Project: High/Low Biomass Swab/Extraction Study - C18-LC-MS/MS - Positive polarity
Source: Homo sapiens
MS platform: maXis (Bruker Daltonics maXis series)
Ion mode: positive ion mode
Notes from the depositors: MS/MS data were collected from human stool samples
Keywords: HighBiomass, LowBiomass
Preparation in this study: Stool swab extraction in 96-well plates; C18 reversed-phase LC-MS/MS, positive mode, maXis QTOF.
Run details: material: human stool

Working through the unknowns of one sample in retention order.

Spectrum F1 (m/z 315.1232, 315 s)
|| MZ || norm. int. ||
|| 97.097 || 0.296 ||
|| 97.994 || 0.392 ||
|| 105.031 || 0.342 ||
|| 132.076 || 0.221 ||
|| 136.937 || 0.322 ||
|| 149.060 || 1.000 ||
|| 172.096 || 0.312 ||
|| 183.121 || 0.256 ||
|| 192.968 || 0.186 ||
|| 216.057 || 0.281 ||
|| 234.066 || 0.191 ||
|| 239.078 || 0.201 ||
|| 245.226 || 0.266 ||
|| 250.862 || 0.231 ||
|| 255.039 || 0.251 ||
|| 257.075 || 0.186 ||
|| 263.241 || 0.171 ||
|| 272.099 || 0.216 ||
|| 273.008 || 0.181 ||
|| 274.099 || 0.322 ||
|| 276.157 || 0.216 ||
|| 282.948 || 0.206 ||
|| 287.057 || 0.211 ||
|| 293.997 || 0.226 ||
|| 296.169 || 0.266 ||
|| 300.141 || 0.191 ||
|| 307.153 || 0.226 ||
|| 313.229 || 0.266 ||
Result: Ion formula probably C18H19O5+. Much of the strong signal is not assigned to this ion.

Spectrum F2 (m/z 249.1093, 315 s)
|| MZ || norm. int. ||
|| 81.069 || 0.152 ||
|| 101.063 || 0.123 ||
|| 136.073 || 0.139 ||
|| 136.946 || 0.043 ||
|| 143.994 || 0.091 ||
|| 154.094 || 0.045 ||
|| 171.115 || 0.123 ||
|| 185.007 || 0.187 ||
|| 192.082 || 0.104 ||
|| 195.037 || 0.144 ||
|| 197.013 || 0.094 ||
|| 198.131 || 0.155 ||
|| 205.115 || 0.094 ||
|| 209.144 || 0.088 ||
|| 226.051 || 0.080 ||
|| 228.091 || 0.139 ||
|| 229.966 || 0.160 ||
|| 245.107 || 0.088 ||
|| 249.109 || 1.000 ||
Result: Ion formula probably C12H18NaO4+. A better scan would help confirm this.

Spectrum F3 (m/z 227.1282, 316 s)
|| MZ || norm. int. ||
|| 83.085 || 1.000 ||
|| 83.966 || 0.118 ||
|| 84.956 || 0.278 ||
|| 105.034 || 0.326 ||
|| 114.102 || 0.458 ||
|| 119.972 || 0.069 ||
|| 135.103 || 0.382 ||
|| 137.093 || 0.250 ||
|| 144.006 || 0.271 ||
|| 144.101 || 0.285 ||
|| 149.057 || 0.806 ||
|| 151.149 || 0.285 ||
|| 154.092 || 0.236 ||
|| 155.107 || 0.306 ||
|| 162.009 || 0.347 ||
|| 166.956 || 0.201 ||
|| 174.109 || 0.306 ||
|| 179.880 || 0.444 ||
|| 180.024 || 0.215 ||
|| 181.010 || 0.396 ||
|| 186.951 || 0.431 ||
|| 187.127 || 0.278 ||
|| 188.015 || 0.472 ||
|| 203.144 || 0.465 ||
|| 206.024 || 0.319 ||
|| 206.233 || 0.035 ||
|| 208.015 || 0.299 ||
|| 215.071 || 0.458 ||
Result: Fragments: 155.107 C9H15O2+, 135.103 C6H15O3+, 105.034 C7H5O+, 83.085 C6H11+. Ion formula probably C12H19O4+. Much of the strong signal is not assigned to this ion.

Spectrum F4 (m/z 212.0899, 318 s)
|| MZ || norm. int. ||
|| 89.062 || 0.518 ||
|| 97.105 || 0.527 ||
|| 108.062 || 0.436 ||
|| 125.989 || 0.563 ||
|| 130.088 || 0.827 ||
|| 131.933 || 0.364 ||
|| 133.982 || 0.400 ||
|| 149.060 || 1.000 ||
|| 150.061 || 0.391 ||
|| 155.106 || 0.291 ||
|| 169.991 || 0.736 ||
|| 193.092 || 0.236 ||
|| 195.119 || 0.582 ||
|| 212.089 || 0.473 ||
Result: Ion formula probably C8H15NNaO4+. Another ion of the same compound would help confirm this. Much of the strong signal is not assigned to this ion.

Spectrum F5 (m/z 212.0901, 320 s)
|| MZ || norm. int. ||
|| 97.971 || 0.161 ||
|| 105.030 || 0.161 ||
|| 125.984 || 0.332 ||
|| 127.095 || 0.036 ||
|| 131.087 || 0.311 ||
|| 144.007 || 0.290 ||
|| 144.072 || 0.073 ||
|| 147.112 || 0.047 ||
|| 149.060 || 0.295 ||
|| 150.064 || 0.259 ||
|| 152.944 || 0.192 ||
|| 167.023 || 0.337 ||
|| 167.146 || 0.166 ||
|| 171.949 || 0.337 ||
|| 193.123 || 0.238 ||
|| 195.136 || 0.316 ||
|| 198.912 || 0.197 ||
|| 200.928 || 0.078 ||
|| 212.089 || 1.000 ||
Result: Ion formula probably C8H15NNaO4+. Another ion of the same compound would help confirm this. Much of the strong signal is not assigned to this ion.

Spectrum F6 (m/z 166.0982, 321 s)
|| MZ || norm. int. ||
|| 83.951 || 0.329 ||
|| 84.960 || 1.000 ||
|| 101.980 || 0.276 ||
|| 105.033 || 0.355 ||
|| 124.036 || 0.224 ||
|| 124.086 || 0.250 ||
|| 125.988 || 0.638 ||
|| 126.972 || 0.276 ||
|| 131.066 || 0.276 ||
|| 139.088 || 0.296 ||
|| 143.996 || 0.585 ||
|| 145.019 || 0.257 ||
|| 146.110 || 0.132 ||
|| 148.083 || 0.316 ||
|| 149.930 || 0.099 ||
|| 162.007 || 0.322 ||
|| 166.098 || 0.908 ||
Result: Precursor loses HCN to 139.088, C2H2O to 124.086. Fragments with one fitting formula: 139.088 C7H11N2O+. No confident formula. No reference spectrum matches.

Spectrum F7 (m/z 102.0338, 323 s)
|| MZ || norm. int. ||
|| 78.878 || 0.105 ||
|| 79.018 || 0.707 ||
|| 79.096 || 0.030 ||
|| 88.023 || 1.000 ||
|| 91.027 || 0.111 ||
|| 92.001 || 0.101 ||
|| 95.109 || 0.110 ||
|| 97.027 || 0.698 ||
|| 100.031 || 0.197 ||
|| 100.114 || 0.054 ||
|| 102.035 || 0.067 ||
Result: No confident formula. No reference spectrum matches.

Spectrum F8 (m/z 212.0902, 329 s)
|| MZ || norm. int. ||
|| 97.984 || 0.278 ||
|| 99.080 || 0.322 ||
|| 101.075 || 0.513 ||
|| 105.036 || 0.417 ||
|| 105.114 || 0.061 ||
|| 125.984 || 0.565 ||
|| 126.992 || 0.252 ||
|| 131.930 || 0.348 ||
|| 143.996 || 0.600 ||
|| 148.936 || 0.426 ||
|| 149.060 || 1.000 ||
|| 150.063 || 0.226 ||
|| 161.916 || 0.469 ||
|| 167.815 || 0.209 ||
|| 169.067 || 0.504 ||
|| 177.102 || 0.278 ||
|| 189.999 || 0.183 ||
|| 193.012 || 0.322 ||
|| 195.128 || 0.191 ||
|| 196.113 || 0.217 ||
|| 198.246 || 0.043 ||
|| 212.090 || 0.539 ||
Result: Ion formula probably C8H15NNaO4+. Another ion of the same compound would help confirm this. Much of the strong signal is not assigned to this ion.

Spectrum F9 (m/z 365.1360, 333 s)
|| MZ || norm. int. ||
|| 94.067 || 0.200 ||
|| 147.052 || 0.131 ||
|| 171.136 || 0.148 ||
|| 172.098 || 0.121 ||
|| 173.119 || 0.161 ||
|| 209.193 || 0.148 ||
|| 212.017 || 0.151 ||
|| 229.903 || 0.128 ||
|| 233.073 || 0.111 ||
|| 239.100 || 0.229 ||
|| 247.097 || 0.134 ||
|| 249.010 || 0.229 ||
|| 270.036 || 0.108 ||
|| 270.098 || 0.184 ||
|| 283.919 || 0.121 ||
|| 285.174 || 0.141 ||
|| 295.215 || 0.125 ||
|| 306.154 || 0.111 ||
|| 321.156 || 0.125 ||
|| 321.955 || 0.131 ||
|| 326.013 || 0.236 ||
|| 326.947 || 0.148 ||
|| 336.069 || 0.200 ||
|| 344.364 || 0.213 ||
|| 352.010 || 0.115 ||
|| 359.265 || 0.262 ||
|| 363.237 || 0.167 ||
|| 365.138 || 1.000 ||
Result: Ion formula probably C20H22NaO5+. Another ion of the same compound would help confirm this. Much of the strong signal is not assigned to this ion.

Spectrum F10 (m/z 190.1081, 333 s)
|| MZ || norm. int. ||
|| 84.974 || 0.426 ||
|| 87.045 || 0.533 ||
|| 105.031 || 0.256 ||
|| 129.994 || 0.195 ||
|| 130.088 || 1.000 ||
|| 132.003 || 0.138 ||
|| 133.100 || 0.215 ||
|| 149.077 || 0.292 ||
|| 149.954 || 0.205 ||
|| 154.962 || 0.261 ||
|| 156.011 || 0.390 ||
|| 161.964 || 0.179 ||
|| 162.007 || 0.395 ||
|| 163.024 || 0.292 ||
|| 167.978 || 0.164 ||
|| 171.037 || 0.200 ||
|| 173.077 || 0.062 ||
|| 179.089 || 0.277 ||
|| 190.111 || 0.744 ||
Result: Precursor loses C2H4O2 to 130.088. Fragments with one fitting formula: 130.088 C6H12NO2+, 87.045 C4H7O2+. No confident formula. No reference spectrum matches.

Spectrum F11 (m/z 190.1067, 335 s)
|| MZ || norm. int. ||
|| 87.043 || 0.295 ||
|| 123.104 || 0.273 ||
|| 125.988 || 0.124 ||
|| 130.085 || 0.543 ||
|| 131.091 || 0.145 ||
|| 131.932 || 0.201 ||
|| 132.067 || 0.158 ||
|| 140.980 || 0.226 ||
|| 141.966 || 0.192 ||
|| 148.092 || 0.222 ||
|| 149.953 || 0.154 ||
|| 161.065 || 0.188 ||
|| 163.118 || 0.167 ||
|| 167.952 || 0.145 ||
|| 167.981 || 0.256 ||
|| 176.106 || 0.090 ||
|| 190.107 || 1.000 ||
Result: Precursor loses C2H4O2 to 130.085. Ion formula probably C8H16NO4+. A better scan would help confirm this.

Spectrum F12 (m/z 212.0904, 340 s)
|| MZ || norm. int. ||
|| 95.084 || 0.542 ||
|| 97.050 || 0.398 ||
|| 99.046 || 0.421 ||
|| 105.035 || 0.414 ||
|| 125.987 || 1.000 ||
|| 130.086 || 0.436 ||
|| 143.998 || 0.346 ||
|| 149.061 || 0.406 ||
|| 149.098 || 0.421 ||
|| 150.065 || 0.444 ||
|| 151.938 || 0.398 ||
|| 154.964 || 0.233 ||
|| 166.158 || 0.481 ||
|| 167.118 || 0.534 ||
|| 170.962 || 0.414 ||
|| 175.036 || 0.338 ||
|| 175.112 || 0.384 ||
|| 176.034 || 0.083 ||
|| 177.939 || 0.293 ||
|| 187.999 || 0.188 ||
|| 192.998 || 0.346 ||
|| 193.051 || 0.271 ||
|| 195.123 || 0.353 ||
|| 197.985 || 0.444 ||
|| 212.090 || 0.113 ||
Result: Ion formula probably C8H15NNaO4+. Another ion of the same compound would help confirm this. Much of the strong signal is not assigned to this ion.

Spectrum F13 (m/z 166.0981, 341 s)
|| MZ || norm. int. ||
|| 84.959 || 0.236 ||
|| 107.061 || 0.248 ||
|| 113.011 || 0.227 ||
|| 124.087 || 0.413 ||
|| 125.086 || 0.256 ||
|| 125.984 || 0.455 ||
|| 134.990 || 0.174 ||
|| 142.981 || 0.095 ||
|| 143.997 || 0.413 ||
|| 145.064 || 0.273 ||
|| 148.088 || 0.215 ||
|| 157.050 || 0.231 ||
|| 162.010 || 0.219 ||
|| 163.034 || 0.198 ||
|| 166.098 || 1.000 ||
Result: Precursor loses H2O to 148.088, C2H2O to 124.087. No confident formula. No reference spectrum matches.

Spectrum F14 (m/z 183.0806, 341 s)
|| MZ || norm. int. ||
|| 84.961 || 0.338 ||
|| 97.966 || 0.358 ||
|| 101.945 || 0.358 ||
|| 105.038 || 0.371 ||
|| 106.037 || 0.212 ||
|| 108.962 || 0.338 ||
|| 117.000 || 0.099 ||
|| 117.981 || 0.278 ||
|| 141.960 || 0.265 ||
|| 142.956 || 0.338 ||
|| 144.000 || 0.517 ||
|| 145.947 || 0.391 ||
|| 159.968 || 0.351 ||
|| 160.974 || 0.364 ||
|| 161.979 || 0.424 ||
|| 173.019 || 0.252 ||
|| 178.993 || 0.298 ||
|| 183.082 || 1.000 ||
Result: Ion formula probably C13H11O+. The call may need more than this one scan. Much of the strong signal is not assigned to this ion.

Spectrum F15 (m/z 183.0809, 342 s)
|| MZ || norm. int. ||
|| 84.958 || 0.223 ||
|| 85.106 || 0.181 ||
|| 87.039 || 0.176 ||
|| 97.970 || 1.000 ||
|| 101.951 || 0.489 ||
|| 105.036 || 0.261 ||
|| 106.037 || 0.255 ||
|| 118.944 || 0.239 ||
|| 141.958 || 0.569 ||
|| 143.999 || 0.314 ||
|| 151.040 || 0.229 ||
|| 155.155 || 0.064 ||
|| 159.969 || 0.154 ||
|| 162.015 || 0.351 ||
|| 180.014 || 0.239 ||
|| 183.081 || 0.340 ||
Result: Ion formula probably C13H11O+. The call may need more than this one scan. Much of the strong signal is not assigned to this ion.

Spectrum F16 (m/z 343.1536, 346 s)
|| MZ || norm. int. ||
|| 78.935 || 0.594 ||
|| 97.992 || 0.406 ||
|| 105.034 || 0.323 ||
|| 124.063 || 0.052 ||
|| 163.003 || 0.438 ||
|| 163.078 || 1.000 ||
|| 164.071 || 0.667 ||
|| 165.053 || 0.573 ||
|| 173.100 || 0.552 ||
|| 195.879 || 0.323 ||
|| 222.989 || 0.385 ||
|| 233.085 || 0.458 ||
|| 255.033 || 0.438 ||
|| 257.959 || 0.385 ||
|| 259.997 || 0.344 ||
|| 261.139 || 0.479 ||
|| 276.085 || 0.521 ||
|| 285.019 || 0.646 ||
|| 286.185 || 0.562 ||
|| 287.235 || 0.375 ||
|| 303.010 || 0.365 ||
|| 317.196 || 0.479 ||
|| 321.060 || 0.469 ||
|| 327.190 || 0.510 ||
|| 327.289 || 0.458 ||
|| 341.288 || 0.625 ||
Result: The ion is C20H23O5+. A better scan would help confirm this. Much of the strong signal is not assigned to this ion.

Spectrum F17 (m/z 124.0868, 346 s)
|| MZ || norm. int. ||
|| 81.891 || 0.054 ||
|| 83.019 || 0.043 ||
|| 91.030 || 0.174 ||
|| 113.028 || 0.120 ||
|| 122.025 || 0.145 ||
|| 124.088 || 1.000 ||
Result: The ion is C6H10N3+. A better scan would help confirm this.

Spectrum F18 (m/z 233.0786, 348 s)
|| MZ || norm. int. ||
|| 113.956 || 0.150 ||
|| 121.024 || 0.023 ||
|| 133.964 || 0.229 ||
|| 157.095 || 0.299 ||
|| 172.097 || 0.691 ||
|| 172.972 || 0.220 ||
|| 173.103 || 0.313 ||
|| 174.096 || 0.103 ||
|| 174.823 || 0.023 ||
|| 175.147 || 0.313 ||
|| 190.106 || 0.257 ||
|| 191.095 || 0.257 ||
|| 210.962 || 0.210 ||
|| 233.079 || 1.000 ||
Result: Ion formula probably C11H14NaO4+. Another ion of the same compound would help confirm this. Much of the strong signal is not assigned to this ion.

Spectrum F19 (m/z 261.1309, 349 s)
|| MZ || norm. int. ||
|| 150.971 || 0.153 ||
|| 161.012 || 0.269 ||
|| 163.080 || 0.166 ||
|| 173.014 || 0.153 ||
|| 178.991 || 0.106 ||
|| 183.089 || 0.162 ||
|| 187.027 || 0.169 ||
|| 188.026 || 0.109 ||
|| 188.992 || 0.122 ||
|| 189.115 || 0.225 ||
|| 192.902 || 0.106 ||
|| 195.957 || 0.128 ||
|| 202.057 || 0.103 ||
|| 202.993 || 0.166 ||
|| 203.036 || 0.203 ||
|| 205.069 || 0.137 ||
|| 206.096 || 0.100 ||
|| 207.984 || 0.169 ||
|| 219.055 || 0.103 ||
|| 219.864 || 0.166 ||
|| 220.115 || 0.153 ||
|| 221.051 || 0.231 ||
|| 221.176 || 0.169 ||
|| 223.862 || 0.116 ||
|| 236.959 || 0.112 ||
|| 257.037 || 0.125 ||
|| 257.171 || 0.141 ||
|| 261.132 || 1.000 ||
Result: Precursor loses C4H8 to 205.069, C3H9N to 202.057. No confident formula. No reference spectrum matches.
